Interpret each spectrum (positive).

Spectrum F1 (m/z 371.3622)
strong (>30%): 283.2629 [C18H35O2+] 310.3127 [C20H40NO+] 371.3634 [precursor]
medium (5-30%): 284.2662 268.2651 [C17H34NO+] 311.3153 191.0569 173.0926 342.7719 250.1726 282.0092 163.1061 338.1940 353.2034 337.1675 356.3412 319.2092 348.1517 169.0185 269.2735 283.9254 228.0307
weak (<5%): 354.3251 286.2144
Ion formula probably C22H47N2O2+. tR 390 s.

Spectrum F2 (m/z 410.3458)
strong (>30%): 393.3200 [C21H45O6+]
medium (5-30%): 133.0863 239.1514 394.3207 243.2310 177.1063 410.3489 [precursor] 199.2109 390.7146 87.0404 149.0282 305.2755 330.1589 89.0591 311.2544 178.1187 381.3369 340.8604 364.1322 391.2807 225.0593 98.1043 240.1440 [C9H22NO6+] 375.1624 152.0968 395.1439 408.3483 324.0146 350.9166 396.7459 130.1528 393.0995 201.1925 285.2095 85.1002 [C6H13+] 151.0883
C21H48NO6+; most likely C21H44O6 as [M+NH4]+. No structure assigned. Likely class: Organooxygen compounds. This scan alone may not settle the call. tR 391 s.
Candidates for C21H44O6 [M+NH4]+, with the chance of each: 0.41 2-[2-[2-[2-(2-undecoxyethoxy)ethoxy]ethoxy]ethoxy]ethanol, CCCCCCCCCCCOCCOCCOCCOCCOCCO; 0.08 CC(C)CCCCCCCCOCCOCCOCCOCCOCCO; 0.06 CCC(C)CCCCCCCOCCOCCOCCOCCOCCO; 0.03 CCCCCCCC(C)CCOCCOCCOCCOCCOCCO; 0.42 other

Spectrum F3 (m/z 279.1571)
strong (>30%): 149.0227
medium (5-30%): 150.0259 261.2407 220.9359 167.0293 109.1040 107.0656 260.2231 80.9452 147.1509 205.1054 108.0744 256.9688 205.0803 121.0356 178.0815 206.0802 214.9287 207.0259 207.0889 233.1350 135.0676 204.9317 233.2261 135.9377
Ion formula C16H23O4+; adduct and structure open. This scan alone may not settle the call. Much of the strong signal is not assigned to this ion. tR 391 s.

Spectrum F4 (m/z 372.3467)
strong (>30%): 283.2628 [C18H35O2+] 372.3461 [precursor]
medium (5-30%): 310.3070 263.2416 138.8504 284.2641 229.1454 270.3116 337.2475 311.3181 107.0662 163.1415 355.2875 93.0688 [C7H9+] 243.9419 351.7587 331.1964 189.1080 107.9649 190.9303 337.3023 263.1947 336.2924 282.7339 215.1328 264.2633 331.1494 360.1902 307.8816 357.4375 283.1585 354.3246 141.0020
weak (<5%): 270.9199 200.1421
Ion formula probably C22H46NO3+. tR 392 s.

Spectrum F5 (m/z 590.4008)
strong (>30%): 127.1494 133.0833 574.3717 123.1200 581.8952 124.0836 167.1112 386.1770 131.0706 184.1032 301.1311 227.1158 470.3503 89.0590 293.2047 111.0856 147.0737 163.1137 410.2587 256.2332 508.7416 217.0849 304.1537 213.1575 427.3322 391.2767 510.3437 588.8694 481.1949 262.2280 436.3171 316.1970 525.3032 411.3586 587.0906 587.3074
Ion formula probably C34H56NO7+. The call may need more than this one scan. tR 392 s.

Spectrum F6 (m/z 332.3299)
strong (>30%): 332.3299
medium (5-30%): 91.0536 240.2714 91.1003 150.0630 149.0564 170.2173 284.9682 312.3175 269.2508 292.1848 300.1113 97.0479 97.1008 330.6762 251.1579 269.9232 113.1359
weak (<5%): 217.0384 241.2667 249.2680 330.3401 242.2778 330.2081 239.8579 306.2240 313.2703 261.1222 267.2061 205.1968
[M]+ of C23H42N; a weak lead is Benzyl-dimethyl-tetradecylammonium, CCCCCCCCCCCCCC[N+](C)(C)Cc1ccccc1 or something close to it. tR 394 s.

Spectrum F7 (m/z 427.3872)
strong (>30%): 324.3273 [C21H42NO+]
medium (5-30%): 325.3298 427.3914 [precursor]
weak (<5%): 326.3314
[M+H]+ of C25H50N2O3; a weak lead is carboxymethyl-dimethyl-[3-(octadecanoylamino)propyl]azanium, CCCCCCCCCCCCCCCCCC(=O)NCCC[N+](C)(C)CC(=O)[O-] or something close to it. tR 395 s.
Candidates for C25H50N2O3 [M+H]+, with the chance of each: 0.65 carboxymethyl-dimethyl-[3-(octadecanoylamino)propyl]azanium, CCCCCCCCCCCCCCCCCC(=O)NCCC[N+](C)(C)CC(=O)[O-]; 0.06 CC(C)CCCCCCCCCCCCCCC(=O)NCCC[N+](C)(C)CC(=O)[O-]; 0.29 other

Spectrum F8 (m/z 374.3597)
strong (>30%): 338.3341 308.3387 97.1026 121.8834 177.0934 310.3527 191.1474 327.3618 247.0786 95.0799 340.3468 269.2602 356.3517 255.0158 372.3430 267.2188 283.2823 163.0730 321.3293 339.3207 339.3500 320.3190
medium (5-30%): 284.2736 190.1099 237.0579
Ion formula probably C22H48NO3+. This scan alone may not settle the call. Much of the strong signal is not assigned to this ion. tR 399 s.

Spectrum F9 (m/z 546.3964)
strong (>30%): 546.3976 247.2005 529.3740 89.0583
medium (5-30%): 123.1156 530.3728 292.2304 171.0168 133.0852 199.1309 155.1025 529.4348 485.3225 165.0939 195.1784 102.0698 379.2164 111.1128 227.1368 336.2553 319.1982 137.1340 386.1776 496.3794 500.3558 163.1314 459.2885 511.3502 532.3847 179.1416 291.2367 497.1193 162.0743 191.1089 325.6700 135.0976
Ion formula probably C29H56NO8+. This scan alone may not settle the call. tR 400 s.

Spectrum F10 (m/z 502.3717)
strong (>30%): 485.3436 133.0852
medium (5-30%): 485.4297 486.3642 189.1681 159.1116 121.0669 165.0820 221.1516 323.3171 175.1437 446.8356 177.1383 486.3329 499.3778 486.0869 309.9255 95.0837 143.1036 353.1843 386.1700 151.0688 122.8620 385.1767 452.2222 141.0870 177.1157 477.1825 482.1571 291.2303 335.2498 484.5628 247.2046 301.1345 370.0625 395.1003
Ion formula probably C27H52NO7+. This scan alone may not settle the call. Much of the strong signal is not assigned to this ion. tR 401 s.

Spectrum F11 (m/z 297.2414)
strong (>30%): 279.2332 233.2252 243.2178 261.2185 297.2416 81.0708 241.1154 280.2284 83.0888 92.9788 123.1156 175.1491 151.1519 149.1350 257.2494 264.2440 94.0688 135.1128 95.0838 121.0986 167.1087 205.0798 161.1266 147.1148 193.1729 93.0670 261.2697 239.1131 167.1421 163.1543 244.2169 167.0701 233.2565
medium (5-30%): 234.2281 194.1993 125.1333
Ion formula probably C18H33O3+. Much of the strong signal is not assigned to this ion. tR 402 s.

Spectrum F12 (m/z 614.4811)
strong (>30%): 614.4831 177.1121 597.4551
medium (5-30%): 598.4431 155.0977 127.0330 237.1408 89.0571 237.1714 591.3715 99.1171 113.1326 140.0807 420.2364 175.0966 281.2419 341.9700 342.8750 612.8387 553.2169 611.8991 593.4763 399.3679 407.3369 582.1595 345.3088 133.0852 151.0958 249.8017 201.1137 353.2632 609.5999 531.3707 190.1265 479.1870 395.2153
Ion formula C31H68NO10+; adduct and structure open. This scan alone may not settle the call. tR 407 s.

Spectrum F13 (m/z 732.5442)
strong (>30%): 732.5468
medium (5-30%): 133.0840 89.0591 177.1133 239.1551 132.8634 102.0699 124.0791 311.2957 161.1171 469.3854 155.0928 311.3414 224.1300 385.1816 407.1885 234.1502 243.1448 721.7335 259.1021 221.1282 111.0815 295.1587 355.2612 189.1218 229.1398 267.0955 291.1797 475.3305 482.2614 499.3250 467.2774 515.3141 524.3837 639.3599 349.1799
Ion formula probably C36H78NO13+. This scan alone may not settle the call. tR 407 s.

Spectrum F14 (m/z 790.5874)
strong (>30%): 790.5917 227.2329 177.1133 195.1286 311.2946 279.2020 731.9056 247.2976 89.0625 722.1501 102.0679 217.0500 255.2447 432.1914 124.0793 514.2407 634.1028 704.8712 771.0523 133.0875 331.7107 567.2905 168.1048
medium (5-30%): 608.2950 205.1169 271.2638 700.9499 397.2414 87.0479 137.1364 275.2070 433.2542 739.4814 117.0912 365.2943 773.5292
Ion formula probably C39H84NO14+. The call may need more than this one scan. Much of the strong signal is not assigned to this ion. tR 407 s.

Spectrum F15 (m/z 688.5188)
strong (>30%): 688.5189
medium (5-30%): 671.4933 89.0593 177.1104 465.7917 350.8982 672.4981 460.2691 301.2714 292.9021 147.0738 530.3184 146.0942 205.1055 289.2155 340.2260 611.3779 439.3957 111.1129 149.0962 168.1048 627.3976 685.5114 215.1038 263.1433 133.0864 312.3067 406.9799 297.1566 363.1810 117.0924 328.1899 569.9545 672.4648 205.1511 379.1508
Ion formula C34H74NO12+; adduct and structure open. This scan alone may not settle the call. tR 408 s.

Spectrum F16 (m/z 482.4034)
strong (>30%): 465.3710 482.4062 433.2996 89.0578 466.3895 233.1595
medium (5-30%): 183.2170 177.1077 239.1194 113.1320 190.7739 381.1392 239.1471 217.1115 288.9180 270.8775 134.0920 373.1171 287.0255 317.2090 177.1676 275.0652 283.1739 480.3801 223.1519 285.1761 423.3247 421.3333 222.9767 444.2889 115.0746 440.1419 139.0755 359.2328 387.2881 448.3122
Ion formula C25H56NO7+; adduct and structure open. This scan alone may not settle the call. Much of the strong signal is not assigned to this ion. tR 408 s.

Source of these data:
Organism: Homo sapiens
Mass spectrometer: maXis
Study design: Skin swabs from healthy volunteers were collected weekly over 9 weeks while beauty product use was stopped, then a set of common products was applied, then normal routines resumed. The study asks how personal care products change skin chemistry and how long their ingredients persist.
Run details: time: week 0.5; method: C18 positive ESI, maXis Q-TOF; treatment: personal products before study; material: skin swab, Foot; clinical group: healthy
Data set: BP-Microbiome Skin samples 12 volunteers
